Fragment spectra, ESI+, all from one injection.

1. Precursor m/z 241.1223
    69.034/25.66 [C4H5O+]
    69.071/20.64 [C5H9+]
    165.070/35.47 [C13H9+ (C3H8O2 lost)]
    180.093/19.37 [C14H12+•]
    189.989/20.53
    194.944/37.40
    195.117/78.76 [C15H15+ (CH2O2 lost)]
    198.104/19.29 [C14H14O+•]
    208.088/19.67 [C15H12O+•]
    213.127/43.99 [C15H17O+ (CO lost)]
    220.205/16.48
    220.207/63.18
    223.112/100.00 [C16H15O+ (H2O lost)]
    241.122/47.46 [C16H17O2+ (precursor)]
Ion C16H17O2+, likely [M+H]+ of C16H16O2; structure open. Estimated probability 0.82. Observed at 2.1 min.

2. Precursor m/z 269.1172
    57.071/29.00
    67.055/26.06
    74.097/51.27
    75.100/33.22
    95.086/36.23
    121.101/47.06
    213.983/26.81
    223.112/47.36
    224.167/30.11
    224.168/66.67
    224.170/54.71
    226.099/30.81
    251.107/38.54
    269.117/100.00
Tentative composition C17H17O3+. Observed at 2.1 min.

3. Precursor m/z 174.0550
    91.055/28.74 [C7H7+ (C3HNO2 lost)]
    106.066/4.12
    118.065/100.00 [C8H8N+ (C2O2 lost)]
    119.049/6.44 [C8H7O+ (C2HNO lost)]
    132.081/61.93
    144.081/8.39
    145.089/11.77
    146.060/16.95 [C9H8NO+ (CO lost)]
    146.079/17.58
    146.097/5.89
    147.063/3.52
    159.104/19.69
    169.035/3.24
    174.055/32.99 [C10H8NO2+ (precursor)]
Tentative composition C10H8NO2+. This ion alone may not settle the call. Estimated probability 0.89. Observed at 2.5 min.

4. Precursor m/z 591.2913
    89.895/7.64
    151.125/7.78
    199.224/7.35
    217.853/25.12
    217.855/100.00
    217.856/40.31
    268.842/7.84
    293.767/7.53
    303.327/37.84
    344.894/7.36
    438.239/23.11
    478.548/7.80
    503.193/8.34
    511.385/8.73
Composition C30H43N2O10+; not identified further. This scan alone may not settle the call. Much of the strong signal is not assigned to this ion. Observed at 3.4 min.

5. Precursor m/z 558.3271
    88.076/32.86 [C4H10NO+]
    98.097/16.41 [C6H12N+]
    116.071/13.01 [C5H10NO2+]
    132.102/8.97 [C6H14NO2+]
    156.102/12.23 [C8H14NO2+]
    174.112/100.00 [C8H16NO3+]
    185.013/6.84
    217.097/6.94
    303.326/20.13
    303.329/51.37
    355.397/6.77
    361.370/6.65
    510.197/7.37
    531.250/6.79
Ion C28H48NO10+, likely [M+H]+ of C28H47NO10; structure open. Class: Organooxygen compounds. Estimated probability 0.78. Observed at 3.9 min.
Possible structures for C28H47NO10 [M+H]+ (probability): COC1C(O)CC(=O)OC(C)CC(O)C=CC=CC(C)CC(CC=O)C1OC1OC(C)C(O)C(N(C)C)C1O (0.14); something else (0.86)

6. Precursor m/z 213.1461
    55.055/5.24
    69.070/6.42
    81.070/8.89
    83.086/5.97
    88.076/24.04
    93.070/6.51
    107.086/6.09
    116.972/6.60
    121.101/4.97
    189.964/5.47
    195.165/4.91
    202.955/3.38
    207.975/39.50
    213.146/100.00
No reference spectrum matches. No confident formula. Observed at 6.0 min.

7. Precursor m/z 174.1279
    118.065/4.49 [C8H8N+ (C4H8 lost)]
    129.951/1.98
    129.954/1.46
    132.081/24.40 [C9H10N+ (C3H6 lost)]
    144.081/2.61 [C10H10N+ (C2H6 lost)]
    145.089/4.56 [C10H11N+•]
    146.060/1.29
    146.079/5.21
    146.097/1.44 [C10H12N+ (C2H4 lost)]
    148.977/3.18
    157.101/1.30 [C12H13+ (NH3 lost)]
    158.097/2.48 [C11H12N+ (CH4 lost)]
    159.104/7.40 [C11H13N+•]
    174.128/100.00 [C12H16N+ (precursor)]
[M+H]+ of C12H15N, probably 2,2,4-Trimethyl-1,2-dihydroquinoline, CC1=CC(C)(C)Nc2ccccc21. Class: Quinolines and derivatives. Estimated probability 0.88. Observed at 6.1 min.
Possible structures for C12H15N [M+H]+ (probability): 2,2,4-Trimethyl-1,2-dihydroquinoline, CC1=CC(C)(C)Nc2ccccc21 (0.88); something else (0.12)

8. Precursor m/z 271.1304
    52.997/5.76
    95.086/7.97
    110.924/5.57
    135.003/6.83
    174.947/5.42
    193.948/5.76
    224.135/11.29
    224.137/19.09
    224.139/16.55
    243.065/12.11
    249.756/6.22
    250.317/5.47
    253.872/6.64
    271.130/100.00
Composition C15H20NaO3+; not identified further. This ion alone may not settle the call. Observed at 8.0 min.

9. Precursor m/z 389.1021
    74.097/9.16
    89.882/5.08
    107.049/29.13 [C7H7O+]
    117.039/5.25
    123.035/4.87
    175.184/5.11
    255.065/100.00 [C15H11O4+]
    269.154/5.33
    285.687/5.15
    303.328/27.64
    340.749/6.30
    343.837/4.80
    364.321/4.97
    389.102/13.28 [C23H17O6+ (precursor)]
Tentative composition C23H17O6+. This scan alone may not settle the call. Estimated probability 0.79. Observed at 8.2 min.
Possible structures for C23H16O6 [M+H]+ (probability): O=C(O)c1ccc(COc2ccc3c(=O)c(-c4ccc(O)cc4)coc3c2)cc1 (0.16); 2-(4-oxo-3-phenoxychromen-7-yl)oxy-2-phenylacetic acid, O=C(O)C(Oc1ccc2c(=O)c(Oc3ccccc3)coc2c1)c1ccccc1 (0.03); something else (0.81)

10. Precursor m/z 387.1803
    105.070/100.00 [C8H9+]
    107.086/6.58 [C8H11+]
    131.086/5.71 [C10H11+]
    149.133/4.96 [C11H17+]
    203.214/4.17
    214.833/3.77
    225.127/3.73
    227.842/3.50
    285.772/3.75
    299.932/3.54
    303.327/5.90
    351.232/6.63
    369.242/5.00
    373.398/3.57
Ion C22H27O6+, likely [M+H]+ of C22H26O6; structure open. Estimated probability 0.81. Observed at 8.4 min.
Possible structures for C22H26O6 [M+H]+ (probability): Cc1ccc(C2OC3COC(c4ccc(C)cc4)OC3C(C(O)CO)O2)cc1 (0.43); something else (0.57)

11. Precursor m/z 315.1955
    62.982/45.95
    95.086/3.61
    131.086/4.39 [C10H11+]
    145.065/4.60 [C10H9O+]
    147.080/6.21 [C10H11O+]
    147.117/3.24
    171.080/5.80 [C12H11O+]
    187.112/100.00 [C13H15O+]
    199.112/7.84 [C14H15O+]
    213.127/11.60 [C15H17O+]
    224.200/3.24
    227.143/6.37 [C16H19O+ (C4H8O2 lost)]
    269.190/7.34 [C19H25O+ (CH2O2 lost)]
    315.195/30.08 [C20H27O3+ (precursor)]
Tentatively CC(C)c1ccc2c(c1)C(=O)CC1C(C)(C(=O)O)CCCC21C (C20H26O3, [M+H]+). Class: Prenol lipids. Estimated probability 0.64. Observed at 9.9 min.
Possible structures for C20H26O3 [M+H]+ (probability): CC(C)c1ccc2c(c1)C(=O)CC1C(C)(C(=O)O)CCCC21C (0.64); CC(C)c1ccc2c(c1)C(=O)CC1C(C)(C)CCCC21C(=O)O (0.06); CC(C)c1ccc2c(c1)C(=O)CC1C(C)(OC=O)CCCC21C (0.05); CC(C)c1ccc2c(c1)CC(=O)C1C(C)(C(=O)O)CCCC21C (0.04); CC(C)c1ccc2c(c1)C(=O)CC1(C)C(C(=O)O)CCCC21C (0.04); something else (0.17)

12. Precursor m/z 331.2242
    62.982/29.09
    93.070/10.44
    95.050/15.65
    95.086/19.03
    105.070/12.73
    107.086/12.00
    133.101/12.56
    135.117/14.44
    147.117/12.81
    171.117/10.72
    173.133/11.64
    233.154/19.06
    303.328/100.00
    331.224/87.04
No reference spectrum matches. No confident formula. Small ions: 147.117 C11H15+, 135.117 C10H15+, 133.101 C10H13+, 107.086 C8H11+, 105.070 C8H9+, 95.086 C7H11+, 95.050 C6H7O+, 93.070 C7H9+. Observed at 10.3 min.

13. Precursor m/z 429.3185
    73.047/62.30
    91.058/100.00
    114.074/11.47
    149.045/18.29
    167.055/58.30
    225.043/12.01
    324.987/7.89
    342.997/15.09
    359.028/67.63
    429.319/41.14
Reads as siloxane background ion. Estimated probability 0.95. Observed at 10.6 min.

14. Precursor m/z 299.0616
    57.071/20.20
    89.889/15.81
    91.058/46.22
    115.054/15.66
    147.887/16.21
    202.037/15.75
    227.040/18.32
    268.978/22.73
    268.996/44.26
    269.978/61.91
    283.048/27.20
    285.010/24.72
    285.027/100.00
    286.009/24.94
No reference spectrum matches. No confident formula. Observed at 15.9 min.

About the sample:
Acquired on: Q Exactive HF
Preparation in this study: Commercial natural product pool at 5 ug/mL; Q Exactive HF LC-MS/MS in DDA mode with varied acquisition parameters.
Material: commercial natural products pool
Dose: 5 ug/mL
Method: DDA, MS2 resolution 240K
Title: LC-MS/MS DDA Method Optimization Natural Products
Tags: Natural compounds, Parameters, DDA
